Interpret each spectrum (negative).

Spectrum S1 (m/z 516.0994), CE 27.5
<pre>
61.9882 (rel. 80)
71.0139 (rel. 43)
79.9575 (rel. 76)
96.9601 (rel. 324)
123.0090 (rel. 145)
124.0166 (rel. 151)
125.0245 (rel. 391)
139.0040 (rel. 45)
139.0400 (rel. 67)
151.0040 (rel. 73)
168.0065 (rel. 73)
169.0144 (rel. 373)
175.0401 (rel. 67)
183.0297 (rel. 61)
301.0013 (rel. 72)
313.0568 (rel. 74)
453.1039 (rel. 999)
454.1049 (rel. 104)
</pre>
Tentative composition C20H22NO15-.

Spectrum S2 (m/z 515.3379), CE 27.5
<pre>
59.0139 (rel. 27) = C2H3O2-
61.9883 (rel. 6)
94.9810 (rel. 13)
125.0247 (rel. 8) = C6H5O3-
139.0401 (rel. 6) = C7H7O3-
363.2678 (rel. 7)
379.3002 (rel. 9) = C27H39O-
409.3148 (rel. 6)
437.3065 (rel. 10) = C29H41O3-
515.3380 (rel. 999) = precursor
</pre>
Tentative composition C31H47O6-. (p = 0.87).

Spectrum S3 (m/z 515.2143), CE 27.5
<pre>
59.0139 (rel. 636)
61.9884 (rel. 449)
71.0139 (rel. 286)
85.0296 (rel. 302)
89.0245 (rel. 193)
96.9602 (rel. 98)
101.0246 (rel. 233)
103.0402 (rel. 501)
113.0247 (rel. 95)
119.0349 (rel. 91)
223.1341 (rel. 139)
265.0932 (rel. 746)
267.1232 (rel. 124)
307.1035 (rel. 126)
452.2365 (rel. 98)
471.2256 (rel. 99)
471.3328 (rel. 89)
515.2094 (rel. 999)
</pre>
Losses from the precursor: CO2 to 471.2256. Candidate ion formulas, none certain: C23H33F2N4O5S-, score 0.90. Under C23H33F2N4O5S-: fragment formulas: 471.2256 C22H33F2N4O3S-, 452.2365 C23H32F2N3O4-, 265.0932 C12H14FN4S-, 119.0349 C4H7O4-, 103.0402 C4H7O3-, 101.0246 C4H5O3-, 96.9602 HO4S-, 89.0245 C3H5O3-, 85.0296 C4H5O2-, 71.0139 C3H3O2-, 59.0139 C2H3O2-. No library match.

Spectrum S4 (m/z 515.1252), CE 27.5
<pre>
59.0139 (rel. 459) = C2H3O2-
71.0139 (rel. 365) = C3H3O2-
73.0296 (rel. 77) = C3H5O2-
85.0294 (rel. 91) = C4H5O2-
89.0245 (rel. 420) = C3H5O3-
93.0348 (rel. 152) = C6H5O-
96.9602 (rel. 999)
101.0247 (rel. 189) = C4H5O3-
111.0454 (rel. 60) = C6H7O2-
113.0245 (rel. 178) = C5H5O3-
119.0352 (rel. 159) = C4H7O4-
137.0245 (rel. 57) = C7H5O3-
142.9984 (rel. 133) = C5H3O5-
173.0092 (rel. 79) = C6H5O6-
173.0456 (rel. 284) = C7H9O5-
179.0561 (rel. 254) = C6H11O6-
341.1090 (rel. 985) = C12H21O11-
417.1010 (rel. 91)
</pre>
Ion C18H27O17-, likely [M-H]- of C18H28O17; structure open. (p = 0.91).

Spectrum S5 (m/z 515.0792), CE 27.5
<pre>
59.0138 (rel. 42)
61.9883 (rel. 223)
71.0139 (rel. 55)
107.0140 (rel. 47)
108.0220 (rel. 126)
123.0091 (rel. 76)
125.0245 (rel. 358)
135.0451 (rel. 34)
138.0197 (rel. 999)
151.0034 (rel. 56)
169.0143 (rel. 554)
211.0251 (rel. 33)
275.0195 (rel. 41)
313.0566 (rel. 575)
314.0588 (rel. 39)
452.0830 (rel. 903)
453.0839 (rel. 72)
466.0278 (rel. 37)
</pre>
Small ions: 125.0245 C6H5O3-, 71.0139 C3H3O2-. Candidate ion formulas, none certain: C19H19N2O15-, score 0.46. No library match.

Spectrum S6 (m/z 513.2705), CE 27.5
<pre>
59.0137 (rel. 33)
60.9931 (rel. 168) = CHO3-
61.9883 (rel. 40)
88.9881 (rel. 999) = C2HO4-
125.0244 (rel. 58) = C6H5O3-
357.2068 (rel. 21)
379.1886 (rel. 32)
423.2751 (rel. 241) = C24H39O6-
424.2784 (rel. 25)
</pre>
Tentative composition C26H41O10-. (p = 0.81).

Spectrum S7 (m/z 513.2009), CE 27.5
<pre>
71.0139 (rel. 53) = C3H3O2-
78.9860 (rel. 36) = CH3O2S-
79.9574 (rel. 77)
80.9651 (rel. 450) = HO3S-
85.0295 (rel. 28) = C4H5O2-
87.0087 (rel. 24) = C3H3O3-
94.9809 (rel. 118) = CH3O3S-
101.0247 (rel. 31) = C4H5O3-
122.9757 (rel. 40) = C2H3O4S-
125.0246 (rel. 34) = C6H5O3-
134.9759 (rel. 38) = C3H3O4S-
148.9913 (rel. 42) = C4H5O4S-
152.9862 (rel. 64) = C3H5O5S-
164.9864 (rel. 88) = C4H5O5S-
206.9968 (rel. 32) = C6H7O6S-
213.1494 (rel. 29) = C12H21O3-
225.0072 (rel. 139) = C6H9O7S-
513.2010 (rel. 999) = precursor
</pre>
Tentatively the lipid SQDG 12:0 (C21H38O12S, [M-H]-). (p = 0.67).

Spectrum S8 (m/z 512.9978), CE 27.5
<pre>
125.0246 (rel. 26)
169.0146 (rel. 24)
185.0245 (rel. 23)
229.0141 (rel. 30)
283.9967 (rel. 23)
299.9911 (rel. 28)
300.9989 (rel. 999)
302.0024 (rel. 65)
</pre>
Tentative composition C19H13O15S-. (p = 0.80).

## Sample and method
Species named by the depositors: Syzygium hancei
MS platform: Q Exactive
Data set: Reference metabolome of Syzygium hancei, several tissues, redundant spectra removed
